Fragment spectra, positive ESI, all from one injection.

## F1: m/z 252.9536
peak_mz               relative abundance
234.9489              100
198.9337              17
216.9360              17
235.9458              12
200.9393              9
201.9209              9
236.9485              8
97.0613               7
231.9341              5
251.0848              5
Reads as inorganic or metal-containing ion. Eluted at 0.8 min.

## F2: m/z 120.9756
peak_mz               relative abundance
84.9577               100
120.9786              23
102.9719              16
Reads as inorganic or metal-containing ion. A better scan would help confirm this. Eluted at 0.8 min.

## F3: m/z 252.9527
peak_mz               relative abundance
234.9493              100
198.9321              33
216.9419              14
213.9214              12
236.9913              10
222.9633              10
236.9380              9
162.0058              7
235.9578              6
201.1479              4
Reads as inorganic or metal-containing ion. Eluted at 0.9 min.

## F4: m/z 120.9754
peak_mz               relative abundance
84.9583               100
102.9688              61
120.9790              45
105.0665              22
Reads as inorganic or metal-containing ion. A better scan would help confirm this. Eluted at 0.9 min.

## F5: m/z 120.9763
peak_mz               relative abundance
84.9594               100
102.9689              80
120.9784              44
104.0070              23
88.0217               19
Reads as inorganic or metal-containing ion. A better scan would help confirm this. Eluted at 0.9 min.

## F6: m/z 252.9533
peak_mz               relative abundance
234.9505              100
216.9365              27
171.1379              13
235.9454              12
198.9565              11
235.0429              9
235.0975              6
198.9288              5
Reads as inorganic or metal-containing ion. Eluted at 0.9 min.

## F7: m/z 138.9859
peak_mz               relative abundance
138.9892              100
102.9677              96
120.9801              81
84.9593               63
Reads as inorganic or metal-containing ion. A better scan would help confirm this. Eluted at 0.9 min.

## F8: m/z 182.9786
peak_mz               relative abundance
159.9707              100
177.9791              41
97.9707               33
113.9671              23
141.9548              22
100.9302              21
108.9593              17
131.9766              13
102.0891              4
Reads as inorganic or metal-containing ion. Eluted at 1.0 min.

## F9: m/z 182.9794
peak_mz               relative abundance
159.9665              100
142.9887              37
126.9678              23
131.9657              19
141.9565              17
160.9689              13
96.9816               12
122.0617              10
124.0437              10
Reads as inorganic or metal-containing ion. A better scan would help confirm this. Eluted at 1.0 min.

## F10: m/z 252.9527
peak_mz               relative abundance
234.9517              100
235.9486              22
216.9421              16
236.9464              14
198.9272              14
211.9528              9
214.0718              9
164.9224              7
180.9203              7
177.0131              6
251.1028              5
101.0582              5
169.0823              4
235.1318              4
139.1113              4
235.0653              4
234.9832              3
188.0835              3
Reads as inorganic or metal-containing ion. Eluted at 1.3 min.

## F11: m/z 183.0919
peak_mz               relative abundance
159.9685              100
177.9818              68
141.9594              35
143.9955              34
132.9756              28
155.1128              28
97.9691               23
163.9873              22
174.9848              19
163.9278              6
Reads as inorganic or metal-containing ion. A better scan would help confirm this. Eluted at 1.5 min.

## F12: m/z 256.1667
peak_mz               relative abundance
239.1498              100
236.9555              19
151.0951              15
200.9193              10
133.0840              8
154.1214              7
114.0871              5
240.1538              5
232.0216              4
Ion formula probably C12H22N3O3+. This ion alone may not settle the call. Some main peaks are unassigned, so the spectrum may be mixed. Eluted at 1.5 min.

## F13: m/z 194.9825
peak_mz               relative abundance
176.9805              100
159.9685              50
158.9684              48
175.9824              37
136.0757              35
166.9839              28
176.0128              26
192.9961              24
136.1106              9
Reads as inorganic or metal-containing ion. A better scan would help confirm this. Eluted at 1.6 min.

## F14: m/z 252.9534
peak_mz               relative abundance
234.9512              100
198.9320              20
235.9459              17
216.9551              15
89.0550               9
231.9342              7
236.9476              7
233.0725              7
Reads as inorganic or metal-containing ion. Eluted at 1.6 min.

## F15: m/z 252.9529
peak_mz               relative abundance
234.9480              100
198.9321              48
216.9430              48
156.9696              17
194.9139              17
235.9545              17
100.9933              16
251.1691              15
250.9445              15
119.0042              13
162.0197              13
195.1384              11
Reads as inorganic or metal-containing ion. Eluted at 1.6 min.

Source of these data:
Species: Homo sapiens
Mass spectrometer: maXis
Clinical group: healthy
Method: C18 reverse phase, ESI positive, maXis
Extract: ethanol-water 1:1
Material: facial skin swab
Dataset: Shiseido skin samples
Keywords: skin, beauty products
